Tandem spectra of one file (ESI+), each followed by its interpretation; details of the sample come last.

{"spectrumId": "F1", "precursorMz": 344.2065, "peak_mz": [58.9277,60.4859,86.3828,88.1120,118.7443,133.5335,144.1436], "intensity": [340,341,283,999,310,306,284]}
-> Tentative composition C17H30NO6+. Much of the strong signal is not assigned to this ion. tR 1625 s. Energy setting: 30.

{"spectrumId": "F2", "precursorMz": 388.2328, "peak_mz": [66.7916,68.4162,83.3519,88.1118,97.0643,179.6590,347.0351], "intensity": [163,176,158,999,167,184,174], "ann": ["","","","C5H14N+","C6H9O+","",""]}
-> Tentative composition C19H34NO7+. This scan alone may not settle the call. Confidence 0.88. The spectrum may be mixed. tR 1626 s. Energy setting: 30.

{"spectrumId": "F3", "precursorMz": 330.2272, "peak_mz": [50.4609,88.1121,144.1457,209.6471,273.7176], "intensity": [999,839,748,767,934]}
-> Tentative composition C17H32NO5+. Much of the strong signal is not assigned to this ion. The spectrum may be mixed. tR 1626 s. Energy setting: 30.

{"spectrumId": "F4", "precursorMz": 446.2744, "peak_mz": [88.1122,89.0310,97.0648,123.0804,135.8634,335.8510,343.8223], "intensity": [999,247,293,298,218,223,240], "ann": ["C5H14N+","","C6H9O+","C8H11O+","","",""]}
-> Tentative composition C22H40NO8+. This ion alone may not settle the call. Confidence 0.70. tR 1626 s. Energy setting: 30.

{"spectrumId": "F5", "precursorMz": 386.2534, "peak_mz": [88.1119,97.0652,141.1794,195.6167], "intensity": [999,382,384,370], "ann": ["C5H14N+","C6H9O+","",""]}
-> Tentative composition C20H36NO6+. This scan alone may not settle the call. Confidence 0.88. The spectrum may be mixed. tR 1626 s. Energy setting: 30.

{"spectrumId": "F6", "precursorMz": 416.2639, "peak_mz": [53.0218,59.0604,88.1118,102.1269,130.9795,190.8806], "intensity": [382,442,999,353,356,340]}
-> Tentative composition C21H38NO7+. This scan alone may not settle the call. Much of the strong signal is not assigned to this ion. The spectrum may be mixed. tR 1626 s. Energy setting: 30.

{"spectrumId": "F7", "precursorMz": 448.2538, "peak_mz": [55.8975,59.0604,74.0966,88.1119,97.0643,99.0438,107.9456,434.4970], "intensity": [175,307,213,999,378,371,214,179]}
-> Small ions: 99.0438 C5H7O2+, 97.0643 C6H9O+, 88.1119 C5H14N+, 74.0966 C4H12N+, 59.0604 C2H7N2+. No formula scored well. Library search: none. The spectrum may be mixed. tR 1626 s. Energy setting: 30.

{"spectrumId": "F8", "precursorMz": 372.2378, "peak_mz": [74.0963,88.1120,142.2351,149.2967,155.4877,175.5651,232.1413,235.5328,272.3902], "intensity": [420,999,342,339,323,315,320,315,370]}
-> Tentative composition C19H34NO6+. This scan alone may not settle the call. Much of the strong signal is not assigned to this ion. The spectrum may be mixed. tR 1626 s. Energy setting: 30.

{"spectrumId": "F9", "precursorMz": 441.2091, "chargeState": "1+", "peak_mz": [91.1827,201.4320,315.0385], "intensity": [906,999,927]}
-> Tentative composition C20H34NaO9+. This ion alone may not settle the call. Much of the strong signal is not assigned to this ion. tR 1626 s. Energy setting: 30.

{"spectrumId": "F10", "precursorMz": 279.1588, "chargeState": "1+", "peak_mz": [54.6666,111.7701,149.0231,233.9520], "intensity": [114,120,999,120], "ann": ["","","C8H5O3+ (C8H18O lost)",""]}
-> The ion is C16H23O4+. Likely class: Benzene and substituted derivatives. This scan alone may not settle the call. Confidence 0.95. The spectrum may be mixed. tR 1626 s. Energy setting: 30.
Chance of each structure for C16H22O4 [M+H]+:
  Dibutyl phthalate, CCCCOC(=O)c1ccccc1C(=O)OCCCC (0.12)
  Diisobutyl phthalate, CC(C)COC(=O)c1ccccc1C(=O)OCC(C)C (0.05)
  Octyl hydrogen phthalate, CCCCCCCCOC(=O)c1ccccc1C(=O)O (0.04)
  other (0.79)

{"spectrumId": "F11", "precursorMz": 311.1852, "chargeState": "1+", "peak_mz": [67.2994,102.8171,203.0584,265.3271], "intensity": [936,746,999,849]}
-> Tentative composition C17H27O5+. This scan alone may not settle the call. Much of the strong signal is not assigned to this ion. The spectrum may be mixed. tR 1626 s. Energy setting: 30.

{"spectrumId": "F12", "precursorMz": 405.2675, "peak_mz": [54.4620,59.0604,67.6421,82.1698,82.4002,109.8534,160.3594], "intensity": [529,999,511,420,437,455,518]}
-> Tentative composition C20H38NO7+. What was isolated is the M+1 isotope of that ion. tR 1626 s. Energy setting: 30.

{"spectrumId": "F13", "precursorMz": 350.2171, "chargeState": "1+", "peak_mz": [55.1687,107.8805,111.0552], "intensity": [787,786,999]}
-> Tentative composition C16H32NO7+. This scan alone may not settle the call. Much of the strong signal is not assigned to this ion. tR 1627 s. Energy setting: 30.

{"spectrumId": "F14", "precursorMz": 306.1909, "chargeState": "1+", "peak_mz": [91.5944,113.0594], "intensity": [865,999], "ann": ["","C6H9O2+ (C8H19NO4 lost)"]}
-> Tentative composition C14H28NO6+. This scan alone may not settle the call. Confidence 0.88. tR 1627 s. Energy setting: 30.

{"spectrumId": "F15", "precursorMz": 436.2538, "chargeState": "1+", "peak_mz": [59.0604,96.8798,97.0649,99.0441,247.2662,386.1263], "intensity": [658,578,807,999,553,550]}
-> Tentative composition C20H38NO9+. This scan alone may not settle the call. Much of the strong signal is not assigned to this ion. tR 1627 s. Energy setting: 30.

{"spectrumId": "F16", "precursorMz": 432.2952, "peak_mz": [74.0964,88.1117,99.0442,100.8155,235.7226], "intensity": [289,999,273,163,197], "ann": ["C4H12N+","C5H14N+","C5H7O2+","",""]}
-> Tentative composition C22H42NO7+. Confidence 0.62. The spectrum may be mixed. tR 1627 s. Energy setting: 30.

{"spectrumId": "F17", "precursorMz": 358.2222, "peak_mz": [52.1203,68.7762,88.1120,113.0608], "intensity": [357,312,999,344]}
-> Tentative composition C18H32NO6+. The spectrum may be mixed. tR 1627 s. Energy setting: 30.

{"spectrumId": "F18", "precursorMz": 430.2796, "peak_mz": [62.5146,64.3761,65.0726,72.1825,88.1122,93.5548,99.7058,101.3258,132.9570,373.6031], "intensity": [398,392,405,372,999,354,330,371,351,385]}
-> Tentative composition C22H40NO7+. This scan alone may not settle the call. Much of the strong signal is not assigned to this ion. tR 1627 s. Energy setting: 30.

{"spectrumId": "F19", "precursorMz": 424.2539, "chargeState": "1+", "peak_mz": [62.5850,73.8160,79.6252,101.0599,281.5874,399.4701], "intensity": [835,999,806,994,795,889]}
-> Tentative composition C19H38NO9+. This ion alone may not settle the call. Much of the strong signal is not assigned to this ion. tR 1628 s. Energy setting: 30.

{"spectrumId": "F20", "precursorMz": 332.2430, "peak_mz": [54.9282,56.9247,88.1122,169.0861,169.1584,171.1217], "intensity": [608,580,829,999,546,476], "ann": ["","","C5H14N+","C9H13O3+ (C8H21NO2 lost)","C11H21O+ (C6H13NO4 lost)",""]}
-> Tentative composition C17H34NO5+. This scan alone may not settle the call. Confidence 0.88. The spectrum may be mixed. tR 1628 s. Energy setting: 30.

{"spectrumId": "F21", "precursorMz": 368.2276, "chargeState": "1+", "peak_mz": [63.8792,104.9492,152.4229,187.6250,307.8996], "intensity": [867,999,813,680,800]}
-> Tentative composition C16H34NO8+. This ion alone may not settle the call. Much of the strong signal is not assigned to this ion. tR 1628 s. Energy setting: 30.

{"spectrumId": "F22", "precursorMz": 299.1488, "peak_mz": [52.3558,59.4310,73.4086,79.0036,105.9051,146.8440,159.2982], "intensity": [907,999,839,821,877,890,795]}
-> Tentative composition C15H23O6+. This ion alone may not settle the call. Much of the strong signal is not assigned to this ion. The spectrum may be mixed. tR 1628 s. Energy setting: 30.

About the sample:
Organism or sample type: Caenorhabditis elegans
Instrument: Thermo Orbitrap ID-X Tribrid
Sample metadata: medium: NGM plates with OP50, 51 mM NaCl; genotype: osm-8(dr170) mutant; time: day 1 adult; material: whole worms (day 1 adults); method: positive mode lipidomics, C18; sample source: C.Elegans tissue
Data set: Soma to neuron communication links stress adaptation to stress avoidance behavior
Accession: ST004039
